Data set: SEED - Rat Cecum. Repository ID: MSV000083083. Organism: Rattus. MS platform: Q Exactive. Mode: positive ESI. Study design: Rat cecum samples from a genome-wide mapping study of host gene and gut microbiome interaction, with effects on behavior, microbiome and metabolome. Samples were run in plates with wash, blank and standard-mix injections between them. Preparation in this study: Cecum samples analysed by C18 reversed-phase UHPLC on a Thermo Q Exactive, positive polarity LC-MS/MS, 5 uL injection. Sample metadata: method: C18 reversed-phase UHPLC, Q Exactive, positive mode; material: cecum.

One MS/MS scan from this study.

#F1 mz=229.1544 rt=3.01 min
229.155, int 85 "precursor"
201.123, int 54 "C9H17N2O3+"
149.059, int 104
143.085, int 103
135.044, int 399
129.070, int 62 "C10H9+"
123.044, int 64 "C7H7O2+"
86.096, int 111 "C5H12N+"
70.065, int 1000 "C4H8N+"
ID: Likely formula C11H20N2O3 ([M+H]+, ion C11H21N2O3+). Class: Carboxylic acids and derivatives. This scan alone may not settle the call. (p = 0.88)
